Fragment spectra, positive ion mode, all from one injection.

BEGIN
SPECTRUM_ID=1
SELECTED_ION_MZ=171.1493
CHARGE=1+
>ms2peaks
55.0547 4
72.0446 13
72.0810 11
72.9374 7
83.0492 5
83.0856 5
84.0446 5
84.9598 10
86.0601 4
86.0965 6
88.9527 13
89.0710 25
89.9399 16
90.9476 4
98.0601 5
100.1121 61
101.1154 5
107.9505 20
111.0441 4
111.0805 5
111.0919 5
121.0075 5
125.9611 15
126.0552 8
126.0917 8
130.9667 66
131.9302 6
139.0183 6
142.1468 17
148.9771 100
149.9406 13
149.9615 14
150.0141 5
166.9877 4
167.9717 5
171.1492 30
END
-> C9H19N2O+; most likely C9H18N2O as [M+H]+. No structure assigned. Much of the strong signal is not assigned to this ion. Retention time: 8 s.

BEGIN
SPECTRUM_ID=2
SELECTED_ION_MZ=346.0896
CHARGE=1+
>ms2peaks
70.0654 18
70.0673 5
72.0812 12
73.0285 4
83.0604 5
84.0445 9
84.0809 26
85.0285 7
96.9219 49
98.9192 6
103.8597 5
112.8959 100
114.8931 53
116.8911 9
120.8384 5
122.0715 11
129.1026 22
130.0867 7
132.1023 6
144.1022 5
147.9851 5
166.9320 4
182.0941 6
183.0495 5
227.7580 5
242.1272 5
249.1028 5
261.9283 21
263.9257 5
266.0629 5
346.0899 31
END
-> Best ion formula, uncertain: C12H21KNO8+. This ion alone may not settle the call. Much of the strong signal is not assigned to this ion. Retention time: 15 s.

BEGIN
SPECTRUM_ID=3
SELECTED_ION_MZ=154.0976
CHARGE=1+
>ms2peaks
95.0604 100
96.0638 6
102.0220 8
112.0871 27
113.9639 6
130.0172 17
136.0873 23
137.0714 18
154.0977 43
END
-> [M+H]+ of C7H11N3O, probably N-Acetylhistamine, CC(=O)NCCc1c[nH]cn1. Confidence 0.90. Retention time: 16 s.
Peak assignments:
154.0977 C7H12N3O+ precursor
137.0714 C7H9N2O+
136.0873 C7H10N3+
112.0871 C5H10N3+
95.0604 C5H7N2+ (*CCc1c[nH]cn1)
Chance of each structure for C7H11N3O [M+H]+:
90% N-Acetylhistamine, CC(=O)NCCc1c[nH]cn1
10% not listed

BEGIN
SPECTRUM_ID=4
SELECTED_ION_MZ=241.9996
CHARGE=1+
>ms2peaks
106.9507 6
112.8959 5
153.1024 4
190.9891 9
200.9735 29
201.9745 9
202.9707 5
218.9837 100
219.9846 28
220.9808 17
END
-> Likely inorganic or metal-containing ion. Confidence 0.80. Retention time: 14 s.

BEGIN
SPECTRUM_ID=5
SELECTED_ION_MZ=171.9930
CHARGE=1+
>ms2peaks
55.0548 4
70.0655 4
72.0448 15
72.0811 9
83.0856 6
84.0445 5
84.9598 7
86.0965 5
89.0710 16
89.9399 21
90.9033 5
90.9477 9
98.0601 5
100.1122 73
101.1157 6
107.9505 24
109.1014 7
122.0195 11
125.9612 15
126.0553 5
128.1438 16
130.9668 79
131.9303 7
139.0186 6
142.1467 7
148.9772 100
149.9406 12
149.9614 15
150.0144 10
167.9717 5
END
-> Likely inorganic or metal-containing ion. Confidence 0.80. Retention time: 7 s.

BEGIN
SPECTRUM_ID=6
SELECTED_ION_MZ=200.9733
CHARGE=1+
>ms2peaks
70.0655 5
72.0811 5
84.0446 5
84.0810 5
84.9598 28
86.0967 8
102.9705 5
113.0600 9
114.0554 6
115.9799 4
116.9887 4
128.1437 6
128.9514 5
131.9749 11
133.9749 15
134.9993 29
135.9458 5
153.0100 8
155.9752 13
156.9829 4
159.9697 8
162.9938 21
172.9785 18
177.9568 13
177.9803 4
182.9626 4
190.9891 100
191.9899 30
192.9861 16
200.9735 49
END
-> Likely inorganic or metal-containing ion. This scan alone may not settle the call. Confidence 0.71. Retention time: 12 s.

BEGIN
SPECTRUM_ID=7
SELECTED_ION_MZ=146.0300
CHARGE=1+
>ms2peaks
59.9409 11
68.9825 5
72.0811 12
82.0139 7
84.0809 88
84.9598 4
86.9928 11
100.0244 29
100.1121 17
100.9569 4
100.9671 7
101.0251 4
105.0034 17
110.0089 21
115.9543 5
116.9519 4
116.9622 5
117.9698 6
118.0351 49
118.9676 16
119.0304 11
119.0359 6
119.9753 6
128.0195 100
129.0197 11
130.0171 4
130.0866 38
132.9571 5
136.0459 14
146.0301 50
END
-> Likely magnesium adduct ion: MgC3H8NO4+. Confidence 0.67. Retention time: 12 s.

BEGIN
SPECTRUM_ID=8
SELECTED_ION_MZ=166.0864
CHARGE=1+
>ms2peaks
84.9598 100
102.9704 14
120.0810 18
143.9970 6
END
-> Composition C9H12NO2+; not identified further. Much of the strong signal is not assigned to this ion. Retention time: 11 s.

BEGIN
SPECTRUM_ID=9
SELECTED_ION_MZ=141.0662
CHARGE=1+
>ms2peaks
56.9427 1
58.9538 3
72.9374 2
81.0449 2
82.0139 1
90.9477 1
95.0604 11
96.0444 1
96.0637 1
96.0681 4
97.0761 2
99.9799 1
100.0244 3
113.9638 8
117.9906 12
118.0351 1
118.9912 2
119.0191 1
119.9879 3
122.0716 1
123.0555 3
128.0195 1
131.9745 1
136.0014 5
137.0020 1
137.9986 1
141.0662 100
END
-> Composition C6H9N2O2+; not identified further. This scan alone may not settle the call. Retention time: 15 s.

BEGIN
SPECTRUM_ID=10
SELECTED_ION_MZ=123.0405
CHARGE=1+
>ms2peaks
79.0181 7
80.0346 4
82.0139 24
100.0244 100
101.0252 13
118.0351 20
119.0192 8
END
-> Likely magnesium adduct ion: MgC4H7N2O+. Confidence 0.60. Retention time: 12 s.

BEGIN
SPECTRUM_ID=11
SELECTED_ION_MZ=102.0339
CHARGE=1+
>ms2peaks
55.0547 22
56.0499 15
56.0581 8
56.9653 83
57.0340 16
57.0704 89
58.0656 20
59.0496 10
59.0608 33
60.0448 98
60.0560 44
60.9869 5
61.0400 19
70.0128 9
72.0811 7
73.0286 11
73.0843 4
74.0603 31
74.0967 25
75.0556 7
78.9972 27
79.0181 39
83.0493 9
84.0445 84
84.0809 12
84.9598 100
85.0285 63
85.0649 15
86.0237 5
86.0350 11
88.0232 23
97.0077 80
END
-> Unknown. Retention time: 8 s.

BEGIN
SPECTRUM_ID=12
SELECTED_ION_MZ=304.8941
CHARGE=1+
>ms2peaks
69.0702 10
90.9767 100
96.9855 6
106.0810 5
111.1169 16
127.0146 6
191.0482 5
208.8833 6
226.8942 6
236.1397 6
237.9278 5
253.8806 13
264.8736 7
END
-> Likely inorganic or metal-containing ion. Confidence 0.80. Retention time: 11 s.

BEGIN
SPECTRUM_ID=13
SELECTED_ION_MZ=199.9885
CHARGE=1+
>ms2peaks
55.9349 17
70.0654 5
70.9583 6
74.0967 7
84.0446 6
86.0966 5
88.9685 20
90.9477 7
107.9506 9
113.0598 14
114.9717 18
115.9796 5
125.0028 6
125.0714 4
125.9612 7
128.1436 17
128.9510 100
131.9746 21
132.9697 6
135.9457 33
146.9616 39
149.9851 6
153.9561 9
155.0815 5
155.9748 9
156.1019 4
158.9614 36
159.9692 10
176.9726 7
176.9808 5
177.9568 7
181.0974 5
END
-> Likely inorganic or metal-containing ion. Confidence 0.80. Retention time: 5 s.

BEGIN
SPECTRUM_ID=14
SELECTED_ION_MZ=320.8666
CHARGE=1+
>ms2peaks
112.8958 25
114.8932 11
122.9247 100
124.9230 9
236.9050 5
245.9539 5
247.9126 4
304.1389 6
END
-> Likely inorganic or metal-containing ion. This scan alone may not settle the call. Confidence 0.78. Retention time: 15 s.

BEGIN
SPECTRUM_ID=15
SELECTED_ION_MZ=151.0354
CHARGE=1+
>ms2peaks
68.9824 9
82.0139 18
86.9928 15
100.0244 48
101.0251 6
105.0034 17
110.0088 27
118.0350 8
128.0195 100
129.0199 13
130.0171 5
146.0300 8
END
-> Likely magnesium adduct ion: MgC5H7N2O2+. Confidence 0.79. Retention time: 14 s.

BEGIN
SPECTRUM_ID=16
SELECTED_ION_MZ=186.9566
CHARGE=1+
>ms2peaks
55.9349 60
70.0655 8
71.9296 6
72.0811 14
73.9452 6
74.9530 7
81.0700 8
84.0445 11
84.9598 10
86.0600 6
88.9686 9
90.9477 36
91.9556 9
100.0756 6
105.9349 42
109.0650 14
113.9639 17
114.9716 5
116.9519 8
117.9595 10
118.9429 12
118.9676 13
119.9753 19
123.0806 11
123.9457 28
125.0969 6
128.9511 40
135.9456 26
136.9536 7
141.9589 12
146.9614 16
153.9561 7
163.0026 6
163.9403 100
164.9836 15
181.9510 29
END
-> Likely inorganic or metal-containing ion. Confidence 0.80. Retention time: 7 s.

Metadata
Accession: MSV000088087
